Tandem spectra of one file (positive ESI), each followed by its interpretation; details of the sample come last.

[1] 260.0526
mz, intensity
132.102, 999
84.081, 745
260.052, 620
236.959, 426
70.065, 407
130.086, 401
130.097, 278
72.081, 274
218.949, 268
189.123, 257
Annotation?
Tentative composition C6H15NO8P+. The call may need more than this one scan. RT = 16 s.
Chance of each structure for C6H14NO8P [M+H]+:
- glycero-3-phosphoserine, NC(COP(=O)(O)OCC(O)CO)C(=O)O, p=0.46
- other, p=0.54
Peak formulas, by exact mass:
- 70.065 = C4H8N+
- 72.081 = C4H10N+
- 84.081 = C5H10N+
- 130.086 = C6H12NO2+
- 260.052 = precursor

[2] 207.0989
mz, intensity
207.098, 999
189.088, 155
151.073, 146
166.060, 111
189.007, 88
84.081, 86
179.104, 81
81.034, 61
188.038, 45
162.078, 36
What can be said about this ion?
Losses from the precursor: H2O to 189.088, CO to 179.104, CH3NO to 162.078. Fragments with one fitting formula: 84.081 C5H10N+, 81.034 C5H5O+. Often a marker: 84.081 (lysine or pipecolate immonium); isomers are possible. Formula: undetermined. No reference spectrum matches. RT = 28 s

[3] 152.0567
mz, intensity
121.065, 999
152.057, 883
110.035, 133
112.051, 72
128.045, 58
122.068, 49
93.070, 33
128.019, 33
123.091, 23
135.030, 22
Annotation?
Ion formula C5H6N5O+; adduct and structure open. RT = 23 s

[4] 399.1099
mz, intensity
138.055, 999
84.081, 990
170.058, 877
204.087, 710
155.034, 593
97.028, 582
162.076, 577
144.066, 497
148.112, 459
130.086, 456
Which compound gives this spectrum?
Candidate ion formulas, none certain: C20H20N2O5P+, score 0.55. Top candidate: [M+H]+ of C20H19N2O5P. If C20H20N2O5P+: main product ions: 148.112 C10H14N+, 138.055 C7H8NO2+, 130.086 C6H12NO2+, 97.028 C5H5O2+, 84.081 C5H10N+. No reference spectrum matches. RT = 18 s

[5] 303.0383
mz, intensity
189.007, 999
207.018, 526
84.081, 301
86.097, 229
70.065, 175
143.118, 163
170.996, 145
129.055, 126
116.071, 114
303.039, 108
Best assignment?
Losses from the precursor: C5H8O4 to 170.996. Fragments with one fitting formula: 129.055 C6H9O3+, 116.071 C5H10NO2+, 86.097 C5H12N+, 84.081 C5H10N+, 70.065 C4H8N+. Often a marker: 86.097 (leucine or isoleucine immonium), 84.081 (lysine or pipecolate immonium), 70.065 (proline immonium); isomers are possible. Formula: undetermined. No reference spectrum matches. RT = 28 s

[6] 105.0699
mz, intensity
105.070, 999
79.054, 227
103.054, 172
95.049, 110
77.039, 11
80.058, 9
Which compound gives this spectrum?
Ion formula C8H9+; adduct and structure open. RT = 39 s

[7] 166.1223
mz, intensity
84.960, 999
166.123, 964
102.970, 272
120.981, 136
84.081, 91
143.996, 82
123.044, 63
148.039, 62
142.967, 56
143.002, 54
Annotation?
Tentative composition C10H16NO+. The call may need more than this one scan. RT = 24 s

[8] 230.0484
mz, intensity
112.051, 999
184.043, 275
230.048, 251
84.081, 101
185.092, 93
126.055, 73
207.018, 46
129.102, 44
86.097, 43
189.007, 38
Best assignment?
Tentative composition C9H12NO4S+. The call may need more than this one scan. RT = 33 s

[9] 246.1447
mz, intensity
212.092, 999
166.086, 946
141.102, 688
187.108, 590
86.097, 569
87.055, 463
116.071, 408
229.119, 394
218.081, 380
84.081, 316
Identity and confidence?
C10H20N3O4+; most likely C10H19N3O4 as [M+H]+. No structure assigned. RT = 31 s.
Chance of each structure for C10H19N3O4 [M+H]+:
- Asparaginyl-Isoleucine, CCC(C)C(NC(=O)C(N)CC(N)=O)C(=O)O, p=0.18
- Asn-Leu, CC(C)CC(NC(=O)C(N)CC(N)=O)C(=O)O, p=0.04
- other, p=0.78
Peak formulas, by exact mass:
- 84.081 = C5H10N+
- 86.097 = C5H12N+
- 87.055 = C3H7N2O+
- 116.071 = C5H10NO2+
- 141.102 = C7H13N2O+
- 166.086 = C9H12NO2+
- 187.108 = C8H15N2O3+
- 229.119 = C10H17N2O4+

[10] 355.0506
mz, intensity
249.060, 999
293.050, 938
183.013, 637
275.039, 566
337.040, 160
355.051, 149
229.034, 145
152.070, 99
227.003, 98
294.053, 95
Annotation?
Losses from the precursor: H2O to 337.040. Formula: undetermined. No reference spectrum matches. RT = 45 s

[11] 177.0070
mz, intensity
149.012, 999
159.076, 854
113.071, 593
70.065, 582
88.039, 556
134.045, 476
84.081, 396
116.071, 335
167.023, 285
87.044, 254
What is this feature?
Reads as metal adduct ion. RT = 19 s

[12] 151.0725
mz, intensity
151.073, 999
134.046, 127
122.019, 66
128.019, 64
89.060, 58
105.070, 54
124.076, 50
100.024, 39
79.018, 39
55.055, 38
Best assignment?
C5H7N6+; most likely C5H6N6 as [M+H]+. No structure assigned. RT = 47 s

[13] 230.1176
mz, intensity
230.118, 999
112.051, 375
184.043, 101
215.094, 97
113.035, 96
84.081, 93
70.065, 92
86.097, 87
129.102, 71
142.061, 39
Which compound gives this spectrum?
Ion formula C14H16NO2+; adduct and structure open. This scan alone may not settle the call. RT = 36 s

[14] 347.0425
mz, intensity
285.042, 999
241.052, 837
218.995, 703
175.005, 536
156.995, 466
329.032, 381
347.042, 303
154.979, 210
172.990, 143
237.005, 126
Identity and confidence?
Reads as metal adduct ion. RT = 44 s

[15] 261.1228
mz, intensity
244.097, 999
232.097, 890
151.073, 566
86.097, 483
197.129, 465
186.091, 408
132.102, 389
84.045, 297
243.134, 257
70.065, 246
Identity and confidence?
C14H17N2O3+; most likely C14H16N2O3 as [M+H]+. No structure assigned. RT = 36 s.
Chance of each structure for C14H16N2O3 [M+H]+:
- O=C(O)CCC1NCCc2c1[nH]c1ccc(O)cc21 (in silico), p=0.13
- other, p=0.87
Peak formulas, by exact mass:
- 70.065 = C4H8N+
- 84.045 = C4H6NO+
- 86.097 = C5H12N+
- 186.091 = C12H12NO+
- 232.097 = C13H14NO3+
- 244.097 = C14H14NO3+

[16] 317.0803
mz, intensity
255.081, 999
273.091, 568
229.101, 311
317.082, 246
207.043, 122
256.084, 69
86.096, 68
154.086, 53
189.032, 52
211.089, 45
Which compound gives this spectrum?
Losses from the precursor: CO2 to 273.091. Candidate ion formulas, none certain: C12H17N2O6S+, score 0.67. Top candidate: [M+H]+ of C12H16N2O6S. If C12H17N2O6S+: fragment formulas: 273.091 C11H17N2O4S+, 255.081 C11H15N2O3S+, 229.101 C10H17N2O2S+, 211.089 C10H15N2OS+, 207.043 C6H11N2O4S+, 189.032 C6H9N2O3S+, 154.086 C8H12NO2+, 86.096 C5H12N+. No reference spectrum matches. RT = 44 s

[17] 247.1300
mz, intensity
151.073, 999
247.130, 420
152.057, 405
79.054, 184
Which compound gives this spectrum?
[M+H]+ of C11H14N6O; best candidate, uncertain: Nc1nc(N)c2ncn(C3C=CC(CO)C3)c2n1. RT = 45 s.
Chance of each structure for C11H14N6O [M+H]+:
- Nc1nc(N)c2ncn(C3C=CC(CO)C3)c2n1, p=0.60
- C=C1C(CO)C1Cn1cnc2c(N)nc(N)nc21, p=0.05
- cyclopent-2-en-1-yl-(2,6-diaminopurin-9-yl)methanol, Nc1nc(N)c2ncn(C(O)C3C=CCC3)c2n1, p=0.03
- other, p=0.32
Peak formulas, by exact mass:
- 79.054 = C6H7+
- 152.057 = C5H6N5O+
- 247.130 = precursor

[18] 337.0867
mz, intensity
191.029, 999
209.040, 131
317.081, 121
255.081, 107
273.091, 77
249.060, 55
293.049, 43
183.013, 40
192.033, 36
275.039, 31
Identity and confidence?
Losses from the precursor: HF to 317.081, C6H10O4 to 191.029. Formula: undetermined. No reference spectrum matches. RT = 44 s

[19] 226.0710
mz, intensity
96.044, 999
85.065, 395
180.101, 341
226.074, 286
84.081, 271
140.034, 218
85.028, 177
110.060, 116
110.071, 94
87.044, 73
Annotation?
C10H12NO5+; most likely C10H11NO5 as [M+H]+. No structure assigned. RT = 22 s.
Peak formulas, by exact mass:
- 85.028 = C4H5O2+
- 85.065 = C5H9O+
- 87.044 = C4H7O2+
- 96.044 = C5H6NO+
- 110.060 = C6H8NO+
- 140.034 = C6H6NO3+
- 226.074 = precursor

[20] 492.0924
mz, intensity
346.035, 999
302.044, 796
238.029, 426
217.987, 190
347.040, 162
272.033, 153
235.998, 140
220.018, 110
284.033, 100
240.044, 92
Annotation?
Likely iron adduct ion: FeC18H28O12+. RT = 45 s

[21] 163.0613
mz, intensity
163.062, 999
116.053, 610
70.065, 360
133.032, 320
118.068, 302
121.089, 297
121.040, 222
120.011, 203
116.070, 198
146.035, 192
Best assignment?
Tentative composition C7H7N4O+. The call may need more than this one scan. RT = 21 s

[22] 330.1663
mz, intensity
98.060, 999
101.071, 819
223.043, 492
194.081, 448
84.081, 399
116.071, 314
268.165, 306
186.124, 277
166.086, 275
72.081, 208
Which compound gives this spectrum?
Fragments with one fitting formula: 116.071 C5H10NO2+, 101.071 C4H9N2O+, 98.060 C5H8NO+, 84.081 C5H10N+, 72.081 C4H10N+. Often a marker: 84.081 (lysine or pipecolate immonium); isomers are possible. Formula: undetermined. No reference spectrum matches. RT = 34 s

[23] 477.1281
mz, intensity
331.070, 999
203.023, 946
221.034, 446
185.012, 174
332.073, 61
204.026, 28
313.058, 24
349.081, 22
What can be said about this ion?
Reads as metal adduct ion. RT = 43 s

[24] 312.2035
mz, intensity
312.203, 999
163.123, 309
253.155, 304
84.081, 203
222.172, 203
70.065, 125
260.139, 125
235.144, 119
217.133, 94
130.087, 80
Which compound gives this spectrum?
Candidate ion formulas, none certain: C14H26N5O3+, score 0.71. Top candidate: [M+H]+ of C14H25N5O3. If C14H26N5O3+: peaks explained: 253.155 C13H21N2O3+, 235.144 C13H19N2O2+, 222.172 C11H20N5+, 217.133 C13H17N2O+, 163.123 C10H15N2+, 130.087 C6H12NO2+, 84.081 C5H10N+, 70.065 C4H8N+. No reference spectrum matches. RT = 46 s

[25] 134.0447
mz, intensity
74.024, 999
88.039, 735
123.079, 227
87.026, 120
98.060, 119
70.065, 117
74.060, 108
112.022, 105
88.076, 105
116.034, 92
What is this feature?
Likely Aspartic acid, NC(CC(=O)O)C(=O)O (C4H7NO4, [M+H]+). RT = 19 s.
Chance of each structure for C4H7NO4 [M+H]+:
- Aspartic acid, NC(CC(=O)O)C(=O)O, p=0.82
- other, p=0.18
Peak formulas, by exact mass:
- 74.024 = C2H4NO2+
- 88.039 = C3H6NO2+
- 116.034 = C4H6NO3+

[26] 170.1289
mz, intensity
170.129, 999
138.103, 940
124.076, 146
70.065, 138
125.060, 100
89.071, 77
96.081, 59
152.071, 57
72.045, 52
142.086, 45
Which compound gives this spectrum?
Tentative composition C8H16N3O+. RT = 37 s.
Peak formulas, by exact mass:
- 70.065 = C4H8N+
- 72.045 = C3H6NO+
- 89.071 = C3H9N2O+
- 96.081 = C6H10N+
- 124.076 = C7H10NO+
- 138.103 = C7H12N3+
- 170.129 = precursor

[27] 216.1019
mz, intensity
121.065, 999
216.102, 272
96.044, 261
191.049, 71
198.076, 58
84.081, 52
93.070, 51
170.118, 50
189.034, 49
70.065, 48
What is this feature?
Tentative composition C13H14NO2+. RT = 46 s.
Peak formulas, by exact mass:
- 70.065 = C4H8N+
- 84.081 = C5H10N+
- 93.070 = C7H9+
- 96.044 = C5H6NO+
- 121.065 = C8H9O+
- 216.102 = precursor

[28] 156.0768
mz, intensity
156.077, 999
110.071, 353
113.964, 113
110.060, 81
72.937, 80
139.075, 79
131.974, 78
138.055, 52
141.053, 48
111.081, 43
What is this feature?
C6H10N3O2+; most likely C6H9N3O2 as [M+H]+. No structure assigned. RT = 39 s

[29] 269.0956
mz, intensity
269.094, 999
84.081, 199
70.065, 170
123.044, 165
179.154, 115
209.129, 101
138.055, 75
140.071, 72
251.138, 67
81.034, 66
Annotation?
Candidate ion formulas, none certain: C12H17N2O3S+, score 0.52. Top candidate: [M+H]+ of C12H16N2O3S. If C12H17N2O3S+: assigned ions: 209.129 C11H17N2O2+, 140.071 C7H10NO2+, 138.055 C7H8NO2+, 123.044 C7H7O2+, 84.081 C5H10N+, 81.034 C5H5O+, 70.065 C4H8N+. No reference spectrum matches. RT = 35 s

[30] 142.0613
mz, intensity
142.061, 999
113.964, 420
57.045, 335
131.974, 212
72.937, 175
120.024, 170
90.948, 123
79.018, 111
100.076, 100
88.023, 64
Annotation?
Fragments with one fitting formula: 57.045 C2H5N2+. Formula: undetermined. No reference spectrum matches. RT = 36 s

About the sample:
Source: Homo sapiens
MS platform: Q Exactive
Material: stool
Treatment: stored dry (no buffer)
Method: C18 RP UHPLC positive, Q Exactive
Data set: Neurogerm Core buffer-stored samples.
